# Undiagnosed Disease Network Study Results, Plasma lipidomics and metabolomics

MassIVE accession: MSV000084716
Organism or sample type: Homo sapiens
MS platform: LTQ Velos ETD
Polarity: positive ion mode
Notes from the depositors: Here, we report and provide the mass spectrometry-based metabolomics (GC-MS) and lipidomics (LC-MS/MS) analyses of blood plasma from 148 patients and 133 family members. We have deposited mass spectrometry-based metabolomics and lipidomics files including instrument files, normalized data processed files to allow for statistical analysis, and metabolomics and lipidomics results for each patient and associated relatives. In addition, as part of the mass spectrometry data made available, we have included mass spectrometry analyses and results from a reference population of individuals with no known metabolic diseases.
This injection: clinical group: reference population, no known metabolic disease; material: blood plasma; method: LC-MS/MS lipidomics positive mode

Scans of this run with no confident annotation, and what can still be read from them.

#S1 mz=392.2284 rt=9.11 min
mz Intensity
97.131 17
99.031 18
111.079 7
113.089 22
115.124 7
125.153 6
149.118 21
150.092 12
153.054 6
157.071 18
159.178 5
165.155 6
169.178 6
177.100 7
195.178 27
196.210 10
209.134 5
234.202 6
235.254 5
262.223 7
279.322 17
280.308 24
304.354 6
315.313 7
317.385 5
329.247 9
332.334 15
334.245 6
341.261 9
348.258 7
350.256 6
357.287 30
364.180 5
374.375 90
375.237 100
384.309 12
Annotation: Tentative composition C18H34NO8+. A better scan would help confirm this.

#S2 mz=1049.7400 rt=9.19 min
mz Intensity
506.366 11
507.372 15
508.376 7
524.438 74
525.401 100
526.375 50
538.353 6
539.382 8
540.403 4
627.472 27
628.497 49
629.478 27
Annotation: Tentative composition C52H109N2O14P2+. The selected precursor is its M+2 isotope peak.

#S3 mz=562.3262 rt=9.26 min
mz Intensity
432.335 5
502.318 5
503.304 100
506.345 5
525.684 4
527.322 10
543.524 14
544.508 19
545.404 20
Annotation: Composition C26H54KNO7P+; not identified further. A better scan would help confirm this.

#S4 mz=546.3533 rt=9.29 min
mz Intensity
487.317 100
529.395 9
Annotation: A weak lead: LPC 18:0, C26H54NO7P, [M+Na]+. A better scan would help confirm this. Confidence 0.64.

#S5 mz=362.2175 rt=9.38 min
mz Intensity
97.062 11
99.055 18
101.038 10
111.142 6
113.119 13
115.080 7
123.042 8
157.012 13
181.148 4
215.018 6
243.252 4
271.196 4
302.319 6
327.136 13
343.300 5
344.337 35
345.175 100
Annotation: Composition C17H32NO7+; not identified further. A better scan would help confirm this.

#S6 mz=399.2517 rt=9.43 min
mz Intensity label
98.984 10 H4O4P+
101.096 13 C6H13O+ (piece *CCOCCCC)
123.042 7
125.000 5 C2H6O4P+
143.011 21 C2H8O5P+
181.084 4
199.073 100 C6H16O5P+
243.100 5 C8H20O6P+
267.121 9
299.162 22 C12H28O6P+ (piece *OP(=O)(OCCOCCCC)OCCOCCCC)
Annotation: Likely Tri(butoxyethyl)phosphate, CCCCOCCOP(=O)(OCCOCCCC)OCCOCCCC (C18H39O7P, [M+H]+). Likely class: Organic phosphoric acids and derivatives. Confidence 0.90.
Ranked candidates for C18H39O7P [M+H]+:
  Tri(butoxyethyl)phosphate, CCCCOCCOP(=O)(OCCOCCCC)OCCOCCCC: 0.90
  none of these: 0.10

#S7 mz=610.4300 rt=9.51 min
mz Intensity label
141.019 7 C6H5O4+
151.076 100 C9H11O2+
167.071 6 C9H11O3+
175.076 7 C11H11O2+
283.264 7 C18H35O2+
355.071 12
417.373 31 C28H49O2+
434.372 13
482.376 11 C32H50O3+•
Annotation: C34H60NO8+; most likely C34H56O8 as [M+NH4]+. No structure assigned. Likely class: Prenol lipids. Confidence 0.90.
Ranked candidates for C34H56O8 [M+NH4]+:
  Cc1c(OC2OC(C(=O)O)C(O)C(O)C2O)cc2c(c1C)OC(C)(CCCC(C)CCCC(C)CCCC(C)C)CC2 (in silico): 0.14
  none of these: 0.86

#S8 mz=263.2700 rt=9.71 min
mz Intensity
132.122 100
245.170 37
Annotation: Tentative composition C14H35N2O2+. A better scan would help confirm this. Some main peaks are unassigned, so the spectrum may be mixed.

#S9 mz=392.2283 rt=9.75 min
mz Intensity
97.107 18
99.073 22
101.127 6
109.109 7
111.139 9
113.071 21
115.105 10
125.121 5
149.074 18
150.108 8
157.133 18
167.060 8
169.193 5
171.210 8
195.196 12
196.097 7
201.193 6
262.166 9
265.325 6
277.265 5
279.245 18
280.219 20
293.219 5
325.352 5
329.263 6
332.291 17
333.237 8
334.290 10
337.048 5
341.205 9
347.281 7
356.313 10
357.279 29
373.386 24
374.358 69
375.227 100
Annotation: Tentative composition C18H34NO8+. A better scan would help confirm this.

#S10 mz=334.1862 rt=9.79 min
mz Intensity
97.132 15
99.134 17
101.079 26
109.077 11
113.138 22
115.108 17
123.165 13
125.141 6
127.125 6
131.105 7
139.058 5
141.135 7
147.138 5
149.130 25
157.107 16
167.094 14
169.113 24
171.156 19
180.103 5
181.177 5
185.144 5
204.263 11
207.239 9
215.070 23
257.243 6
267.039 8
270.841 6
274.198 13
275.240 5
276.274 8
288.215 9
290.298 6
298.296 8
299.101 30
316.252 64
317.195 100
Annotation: Composition C15H28NO7+; not identified further. A better scan would help confirm this.

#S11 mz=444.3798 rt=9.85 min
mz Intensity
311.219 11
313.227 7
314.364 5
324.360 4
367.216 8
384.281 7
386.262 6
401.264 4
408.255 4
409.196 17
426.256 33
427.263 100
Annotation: Likely siloxane background ion. A better scan would help confirm this. Confidence 0.93.

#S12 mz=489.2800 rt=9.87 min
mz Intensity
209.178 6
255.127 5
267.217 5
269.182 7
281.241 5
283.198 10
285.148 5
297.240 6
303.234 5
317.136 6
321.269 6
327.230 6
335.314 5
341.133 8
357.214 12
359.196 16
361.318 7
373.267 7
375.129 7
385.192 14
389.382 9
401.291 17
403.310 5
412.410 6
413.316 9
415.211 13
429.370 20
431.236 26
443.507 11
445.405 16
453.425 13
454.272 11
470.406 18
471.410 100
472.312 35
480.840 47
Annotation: Tentative composition C26H42NaO7+. A better scan would help confirm this.

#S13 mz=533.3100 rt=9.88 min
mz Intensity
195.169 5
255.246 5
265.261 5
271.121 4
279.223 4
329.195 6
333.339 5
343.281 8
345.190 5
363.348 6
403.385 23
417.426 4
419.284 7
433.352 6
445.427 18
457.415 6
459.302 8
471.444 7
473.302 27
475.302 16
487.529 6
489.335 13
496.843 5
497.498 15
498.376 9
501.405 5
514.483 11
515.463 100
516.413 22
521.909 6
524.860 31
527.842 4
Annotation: Tentative composition C28H46NaO8+. A better scan would help confirm this.

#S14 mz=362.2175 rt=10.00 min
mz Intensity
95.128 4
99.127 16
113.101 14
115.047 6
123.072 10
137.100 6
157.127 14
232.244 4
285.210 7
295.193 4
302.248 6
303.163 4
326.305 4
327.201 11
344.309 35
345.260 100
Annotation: Composition C17H32NO7+; not identified further. A better scan would help confirm this.

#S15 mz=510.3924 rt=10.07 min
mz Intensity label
104.107 100 C5H14NO+
125.000 5 C2H6O4P+
184.074 25 C5H15NO4P+
510.392 50 C26H57NO6P+ precursor
Annotation: Probably LPC O-18:0, C26H56NO6P, as [M+H]+. Confidence 0.76.

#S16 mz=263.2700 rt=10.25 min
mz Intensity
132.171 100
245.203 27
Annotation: Tentative composition C14H35N2O2+. A better scan would help confirm this. Some main peaks are unassigned, so the spectrum may be mixed.
